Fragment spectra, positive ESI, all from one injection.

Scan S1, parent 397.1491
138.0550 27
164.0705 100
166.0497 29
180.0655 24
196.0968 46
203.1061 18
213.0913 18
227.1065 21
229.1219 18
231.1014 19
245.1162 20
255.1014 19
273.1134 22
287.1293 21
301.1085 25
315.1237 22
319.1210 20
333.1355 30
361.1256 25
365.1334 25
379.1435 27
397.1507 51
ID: Likely formula C19H24O9 ([M+H]+, ion C19H25O9+). Observed at 281 s.

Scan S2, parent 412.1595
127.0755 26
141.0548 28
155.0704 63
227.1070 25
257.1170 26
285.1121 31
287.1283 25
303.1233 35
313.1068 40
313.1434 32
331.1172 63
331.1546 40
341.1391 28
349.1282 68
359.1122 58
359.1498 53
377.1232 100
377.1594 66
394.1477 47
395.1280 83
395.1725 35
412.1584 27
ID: Likely formula C19H22O9 ([M+NH4]+, ion C19H26NO9+). Observed at 254 s.
Annotated peaks: 127.0755: C7H11O2+; 141.0548: C7H9O3+; 155.0704: C8H11O3+; 227.1070: C15H15O2+; 257.1170: C16H17O3+; 285.1121: C17H17O4+; 287.1283: C17H19O4+; 303.1233: C17H19O5+; 349.1282: C18H21O7+ (CH5NO2 lost); 377.1232: C19H21O8+ (H2O + NH3 lost); 412.1584: C19H26NO9+ (precursor)

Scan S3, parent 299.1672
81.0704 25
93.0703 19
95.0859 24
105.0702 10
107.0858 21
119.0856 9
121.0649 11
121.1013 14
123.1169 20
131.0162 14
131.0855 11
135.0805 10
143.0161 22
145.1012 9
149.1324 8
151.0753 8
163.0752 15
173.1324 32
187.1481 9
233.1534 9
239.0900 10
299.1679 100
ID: Tentative composition C16H27O3S+. A better scan would help confirm this. Observed at 273 s.
Annotated peaks: 81.0704: C6H9+; 93.0703: C7H9+; 95.0859: C7H11+; 105.0702: C8H9+; 107.0858: C8H11+; 119.0856: C9H11+; 121.0649: C8H9O+; 121.1013: C9H13+; 123.1169: C9H15+; 131.0162: C5H7O2S+; 131.0855: C10H11+; 135.0805: C9H11O+; 143.0161: C6H7O2S+; 145.1012: C11H13+; 149.1324: C11H17+; 151.0753: C9H11O2+; 163.0752: C10H11O2+; 173.1324: C13H17+; 187.1481: C14H19+; 233.1534: C15H21O2+ (CH6OS lost); 299.1679: C16H27O3S+ (precursor)

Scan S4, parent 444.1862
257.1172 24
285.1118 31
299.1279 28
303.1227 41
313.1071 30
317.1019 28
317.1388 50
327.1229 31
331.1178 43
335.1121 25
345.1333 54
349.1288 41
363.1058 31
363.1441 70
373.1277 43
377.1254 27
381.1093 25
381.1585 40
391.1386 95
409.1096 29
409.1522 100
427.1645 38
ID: Likely formula C20H26O10 ([M+NH4]+, ion C20H30NO10+). Observed at 264 s.
Annotated peaks: 299.1279: C18H19O4+; 303.1227: C17H19O5+; 313.1071: C18H17O5+; 317.1019: C17H17O6+; 317.1388: C18H21O5+; 327.1229: C19H19O5+; 331.1178: C18H19O6+; 345.1333: C19H21O6+ (CH9NO4 lost); 349.1288: C18H21O7+ (C2H9NO3 lost); 363.1441: C19H23O7+ (CH7NO3 lost); 391.1386: C20H23O8+ (2 H2O + NH3 lost)

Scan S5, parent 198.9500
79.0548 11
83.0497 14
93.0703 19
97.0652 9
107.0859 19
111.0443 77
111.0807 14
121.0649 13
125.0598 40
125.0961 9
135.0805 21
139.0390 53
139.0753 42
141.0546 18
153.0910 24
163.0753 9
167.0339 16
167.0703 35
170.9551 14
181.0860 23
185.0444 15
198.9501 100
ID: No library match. Formula: undetermined. Precursor loses CO to 170.9551. Observed at 270 s.

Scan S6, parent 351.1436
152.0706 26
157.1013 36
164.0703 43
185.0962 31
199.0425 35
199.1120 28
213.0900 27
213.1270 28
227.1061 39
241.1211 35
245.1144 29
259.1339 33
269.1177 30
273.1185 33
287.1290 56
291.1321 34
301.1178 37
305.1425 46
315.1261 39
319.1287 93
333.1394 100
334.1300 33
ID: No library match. Formula: undetermined. Precursor loses CH2O2 + H2O to 287.1290. Low-mass fragments fit 157.1013 C12H13+, 152.0706 C8H10NO2+. Observed at 258 s.

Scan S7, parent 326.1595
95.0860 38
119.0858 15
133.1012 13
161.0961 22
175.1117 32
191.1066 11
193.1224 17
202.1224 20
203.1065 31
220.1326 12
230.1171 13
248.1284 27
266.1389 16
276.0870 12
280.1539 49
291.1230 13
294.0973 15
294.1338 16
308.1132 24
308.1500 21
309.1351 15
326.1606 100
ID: Likely formula C16H23NO6 ([M+H]+, ion C16H24NO6+). Class: Carboxylic acids and derivatives. Observed at 262 s.
Annotated peaks: 95.0860: C7H11+; 119.0858: C9H11+; 161.0961: C11H13O+; 175.1117: C12H15O+; 191.1066: C12H15O2+; 193.1224: C12H17O2+; 202.1224: C13H16NO+; 203.1065: C13H15O2+; 230.1171: C14H16NO2+ (C2H8O4 lost); 248.1284: C14H18NO3+ (C2H6O3 lost); 266.1389: C14H20NO4+ (C2H4O2 lost); 291.1230: C16H19O5+ (H2O + NH3 lost); 294.1338: C15H20NO5+ (CH4O lost); 308.1500: C16H22NO5+ (H2O lost); 326.1606: C16H24NO6+ (precursor)

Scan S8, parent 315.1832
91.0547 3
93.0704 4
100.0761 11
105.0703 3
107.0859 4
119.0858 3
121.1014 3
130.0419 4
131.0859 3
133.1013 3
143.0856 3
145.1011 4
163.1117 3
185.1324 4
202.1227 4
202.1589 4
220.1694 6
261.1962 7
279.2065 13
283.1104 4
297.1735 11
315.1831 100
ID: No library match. Formula: undetermined. Precursor loses H2O to 297.1735, HCl to 279.2065. Low-mass fragments fit 163.1117 C11H15O+, 145.1011 C11H13+, 143.0856 C11H11+, 131.0859 C10H11+, 121.1014 C9H13+, 119.0858 C9H11+, 107.0859 C8H11+, 105.0703 C8H9+, 100.0761 C5H10NO+, 93.0704 C7H9+, 91.0547 C7H7+. Observed at 260 s.

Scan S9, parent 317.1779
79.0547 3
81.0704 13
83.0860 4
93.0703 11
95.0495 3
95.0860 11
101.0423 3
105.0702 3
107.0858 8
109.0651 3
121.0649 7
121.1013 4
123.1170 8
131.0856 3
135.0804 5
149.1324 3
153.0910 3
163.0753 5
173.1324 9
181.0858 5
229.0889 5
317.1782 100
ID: Tentative composition C16H29O4S+. Another ion of the same compound would help confirm this. Observed at 268 s.
Annotated peaks: 79.0547: C6H7+; 81.0704: C6H9+; 83.0860: C6H11+; 93.0703: C7H9+; 95.0495: C6H7O+; 95.0860: C7H11+; 101.0423: C5H9S+; 105.0702: C8H9+; 107.0858: C8H11+; 109.0651: C7H9O+; 121.0649: C8H9O+; 121.1013: C9H13+; 123.1170: C9H15+; 131.0856: C10H11+; 135.0804: C9H11O+; 149.1324: C11H17+; 153.0910: C9H13O2+; 163.0753: C10H11O2+; 173.1324: C13H17+; 181.0858: C10H13O3+; 317.1782: C16H29O4S+ (precursor)

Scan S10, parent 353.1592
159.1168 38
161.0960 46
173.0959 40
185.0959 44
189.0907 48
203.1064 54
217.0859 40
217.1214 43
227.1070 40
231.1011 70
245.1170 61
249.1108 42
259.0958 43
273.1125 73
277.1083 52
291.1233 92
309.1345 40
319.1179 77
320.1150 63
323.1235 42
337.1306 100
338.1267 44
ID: Likely formula C18H24O7 ([M+H]+, ion C18H25O7+). Observed at 263 s.
Annotated peaks: 159.1168: C12H15+; 161.0960: C11H13O+; 173.0959: C12H13O+; 185.0959: C13H13O+; 189.0907: C12H13O2+; 203.1064: C13H15O2+; 217.0859: C13H13O3+; 227.1070: C15H15O2+; 245.1170: C15H17O3+; 273.1125: C16H17O4+ (C2H8O3 lost); 277.1083: C15H17O5+ (C3H8O2 lost); 291.1233: C16H19O5+ (C2H6O2 lost); 309.1345: C16H21O6+ (C2H4O lost); 319.1179: C17H19O6+ (CH6O lost)

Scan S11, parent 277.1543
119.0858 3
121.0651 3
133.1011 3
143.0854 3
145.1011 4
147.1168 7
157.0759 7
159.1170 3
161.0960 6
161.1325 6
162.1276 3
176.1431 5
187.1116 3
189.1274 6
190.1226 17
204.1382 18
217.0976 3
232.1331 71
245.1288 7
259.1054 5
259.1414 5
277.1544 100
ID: Likely formula C15H20N2O3 ([M+H]+, ion C15H21N2O3+). Observed at 260 s.
Annotated peaks: 119.0858: C9H11+; 121.0651: C8H9O+; 143.0854: C11H11+; 145.1011: C11H13+; 147.1168: C11H15+; 157.0759: C10H9N2+; 159.1170: C12H15+; 161.0960: C11H13O+; 161.1325: C12H17+; 162.1276: C11H16N+; 176.1431: C12H18N+; 187.1116: C13H15O+ (C2H6N2O2 lost); 189.1274: C13H17O+ (C2H4N2O2 lost); 190.1226: C12H16NO+ (C3H5NO2 lost); 204.1382: C13H18NO+ (C2H3NO2 lost); 217.0976: C12H13N2O2+ (C3H8O lost); 232.1331: C14H18NO2+ (CH3NO lost); 245.1288: C14H17N2O2+ (CH4O lost); 277.1544: C15H21N2O3+ (precursor)

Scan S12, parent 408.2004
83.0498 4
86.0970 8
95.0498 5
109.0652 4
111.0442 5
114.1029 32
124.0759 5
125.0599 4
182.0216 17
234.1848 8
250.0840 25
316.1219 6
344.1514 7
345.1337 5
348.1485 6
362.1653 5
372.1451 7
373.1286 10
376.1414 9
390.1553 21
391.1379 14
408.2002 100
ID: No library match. Formula: undetermined. Low-mass fragments fit 125.0599 C7H9O2+, 124.0759 C7H10NO+, 114.1029 C5H12N3+, 111.0442 C6H7O2+, 109.0652 C7H9O+, 95.0498 C6H7O+, 86.0970 C5H12N+. Observed at 254 s.

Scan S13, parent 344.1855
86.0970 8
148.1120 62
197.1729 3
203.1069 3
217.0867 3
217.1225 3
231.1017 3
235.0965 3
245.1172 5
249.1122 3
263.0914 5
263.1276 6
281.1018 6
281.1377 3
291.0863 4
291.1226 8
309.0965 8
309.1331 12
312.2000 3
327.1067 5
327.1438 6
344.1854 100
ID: Tentative composition C20H26NO4+. Observed at 255 s.
Annotated peaks: 86.0970: C5H12N+; 148.1120: C10H14N+; 203.1069: C13H15O2+; 217.0867: C13H13O3+; 217.1225: C14H17O2+; 231.1017: C14H15O3+; 235.0965: C13H15O4+; 245.1172: C15H17O3+ (C5H9NO lost); 249.1122: C14H17O4+ (C6H9N lost); 263.1276: C15H19O4+ (C5H7N lost); 344.1854: C20H26NO4+ (precursor)

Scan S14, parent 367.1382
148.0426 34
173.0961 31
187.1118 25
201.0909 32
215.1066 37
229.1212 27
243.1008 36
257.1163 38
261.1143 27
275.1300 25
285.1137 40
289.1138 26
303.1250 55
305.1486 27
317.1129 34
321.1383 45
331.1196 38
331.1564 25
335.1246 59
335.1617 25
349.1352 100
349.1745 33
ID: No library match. Formula: undetermined. Low-mass fragments fit 173.0961 C12H13O+. Observed at 253 s.

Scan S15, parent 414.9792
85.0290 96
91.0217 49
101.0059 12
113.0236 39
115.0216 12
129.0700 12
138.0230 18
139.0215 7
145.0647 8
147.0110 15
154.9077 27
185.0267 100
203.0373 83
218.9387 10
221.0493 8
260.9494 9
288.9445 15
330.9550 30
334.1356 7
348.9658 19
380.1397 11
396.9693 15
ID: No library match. Formula: undetermined. Precursor loses H2O to 396.9693. Low-mass fragments fit 129.0700 C10H9+, 113.0236 C5H5O3+, 85.0290 C4H5O2+. Observed at 271 s.

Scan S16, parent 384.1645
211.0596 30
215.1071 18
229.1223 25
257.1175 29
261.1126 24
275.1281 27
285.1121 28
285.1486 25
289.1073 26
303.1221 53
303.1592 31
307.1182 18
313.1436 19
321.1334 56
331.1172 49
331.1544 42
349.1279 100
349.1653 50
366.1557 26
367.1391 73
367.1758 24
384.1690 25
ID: The ion is C18H26NO8+. Observed at 287 s.
Annotated peaks: 215.1071: C14H15O2+; 229.1223: C15H17O2+; 257.1175: C16H17O3+; 261.1126: C15H17O4+; 275.1281: C16H19O4+; 285.1121: C17H17O4+ (CH9NO4 lost); 289.1073: C16H17O5+ (C2H9NO3 lost); 307.1182: C16H19O6+ (C2H7NO2 lost); 321.1334: C17H21O6+ (CH5NO2 lost); 366.1557: C18H24NO7+ (H2O lost); 367.1391: C18H23O8+ (NH3 lost); 384.1690: C18H26NO8+ (precursor)

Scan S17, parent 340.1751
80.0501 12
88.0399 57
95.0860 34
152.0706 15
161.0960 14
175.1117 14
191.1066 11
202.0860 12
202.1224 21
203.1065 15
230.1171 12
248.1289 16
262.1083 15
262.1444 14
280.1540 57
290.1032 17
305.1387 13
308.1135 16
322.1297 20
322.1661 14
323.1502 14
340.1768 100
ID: Likely formula C17H25NO6 ([M+H]+, ion C17H26NO6+). Class: Carboxylic acids and derivatives. Observed at 282 s.
Annotated peaks: 80.0501: C5H6N+; 88.0399: C3H6NO2+; 95.0860: C7H11+; 152.0706: C8H10NO2+; 161.0960: C11H13O+; 175.1117: C12H15O+; 191.1066: C12H15O2+; 202.1224: C13H16NO+; 203.1065: C13H15O2+; 248.1289: C14H18NO3+ (C3H8O3 lost); 262.1083: C14H16NO4+ (C3H10O2 lost); 262.1444: C15H20NO3+ (C2H6O3 lost); 305.1387: C17H21O5+ (H2O + NH3 lost); 322.1661: C17H24NO5+ (H2O lost); 323.1502: C17H23O6+ (NH3 lost); 340.1768: C17H26NO6+ (precursor)

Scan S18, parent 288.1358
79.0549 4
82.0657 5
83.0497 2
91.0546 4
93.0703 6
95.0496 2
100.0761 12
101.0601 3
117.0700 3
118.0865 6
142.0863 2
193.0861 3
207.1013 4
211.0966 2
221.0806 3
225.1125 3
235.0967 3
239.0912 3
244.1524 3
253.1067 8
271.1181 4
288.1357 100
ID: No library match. Formula: undetermined. Low-mass fragments fit 142.0863 C7H12NO2+, 118.0865 C5H12NO2+, 117.0700 C9H9+, 101.0601 C5H9O2+, 100.0761 C5H10NO+, 95.0496 C6H7O+, 93.0703 C7H9+, 91.0546 C7H7+, 83.0497 C5H7O+, 82.0657 C5H8N+, 79.0549 C6H7+. Observed at 277 s.

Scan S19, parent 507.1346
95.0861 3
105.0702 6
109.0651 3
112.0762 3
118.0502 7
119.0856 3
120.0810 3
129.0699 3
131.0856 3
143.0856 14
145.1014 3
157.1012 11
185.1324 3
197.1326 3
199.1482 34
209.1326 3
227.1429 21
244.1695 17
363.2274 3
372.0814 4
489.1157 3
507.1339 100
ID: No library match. Formula: undetermined. Low-mass fragments fit 157.1012 C12H13+, 145.1014 C11H13+, 143.0856 C11H11+, 131.0856 C10H11+, 129.0699 C10H9+, 120.0810 C8H10N+, 119.0856 C9H11+, 118.0502 C4H8NO3+, 112.0762 C6H10NO+, 109.0651 C7H9O+, 105.0702 C8H9+, 95.0861 C7H11+. Observed at 285 s.

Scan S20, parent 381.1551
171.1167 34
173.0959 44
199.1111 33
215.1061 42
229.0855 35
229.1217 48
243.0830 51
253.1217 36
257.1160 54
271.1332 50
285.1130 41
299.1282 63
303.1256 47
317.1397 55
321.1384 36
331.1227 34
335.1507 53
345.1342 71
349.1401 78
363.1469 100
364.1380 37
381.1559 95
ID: Likely formula C19H24O8 ([M+H]+, ion C19H25O8+). A better scan would help confirm this. Observed at 282 s.
Structure candidates for C19H24O8 [M+H]+, most likely first: Cedronolactone E, CC1C(O)C2=C3C(C)(CC4OC(=O)C(O)C1C34CO)C1OC(=O)CC1(C)O2 0.16; CC(C)c1oc(=O)cc2c1C(O)C1OC(=O)C3(C)C(O)C(O)C(O)C2(C)C13 (in silico) 0.03; not listed 0.81
Annotated peaks: 171.1167: C13H15+; 173.0959: C12H13O+; 271.1332: C17H19O3+; 285.1130: C17H17O4+ (C2H8O4 lost); 299.1282: C18H19O4+ (CH6O4 lost); 317.1397: C18H21O5+ (CH2O2 + H2O lost); 335.1507: C18H23O6+ (CH2O2 lost); 345.1342: C19H21O6+ (2 H2O lost); 381.1559: C19H25O8+ (precursor)

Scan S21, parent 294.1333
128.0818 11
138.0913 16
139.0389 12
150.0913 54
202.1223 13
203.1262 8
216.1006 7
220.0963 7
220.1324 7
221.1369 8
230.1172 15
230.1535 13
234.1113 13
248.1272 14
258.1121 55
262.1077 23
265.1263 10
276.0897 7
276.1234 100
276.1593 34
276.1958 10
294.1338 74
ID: Likely formula C15H19NO5 ([M+H]+, ion C15H20NO5+). Observed at 255 s.
Annotated peaks: 138.0913: C8H12NO+; 139.0389: C7H7O3+; 150.0913: C9H12NO+; 202.1223: C13H16NO+ (C2H4O4 lost); 230.1172: C14H16NO2+ (CH2O2 + H2O lost); 262.1077: C14H16NO4+ (CH4O lost); 276.1234: C15H18NO4+ (H2O lost); 294.1338: C15H20NO5+ (precursor)

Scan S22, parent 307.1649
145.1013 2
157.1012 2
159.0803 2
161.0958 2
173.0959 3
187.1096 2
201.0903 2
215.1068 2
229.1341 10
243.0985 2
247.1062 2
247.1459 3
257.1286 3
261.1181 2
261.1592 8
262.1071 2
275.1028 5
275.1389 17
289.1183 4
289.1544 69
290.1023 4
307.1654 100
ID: Likely formula C16H22N2O4 ([M+H]+, ion C16H23N2O4+). Observed at 253 s.

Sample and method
Source given for the study: environmental samples
Mass spectrometer: Q Exactive
Study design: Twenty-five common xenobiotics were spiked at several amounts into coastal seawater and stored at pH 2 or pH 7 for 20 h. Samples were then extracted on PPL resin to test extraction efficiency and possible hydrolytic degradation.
Setting: coastal seawater pier
Treatment: xenobiotic mix spike
Storage ph: 2
Material: seawater extracted on PPL resin
Dose: 0 ng
Time: 20 h
Dataset: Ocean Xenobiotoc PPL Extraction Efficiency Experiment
Tags: DOM, Xenobiotics, PPL Solid Phase Extraction, Extraction Efficiency, Non-Targeted Screening
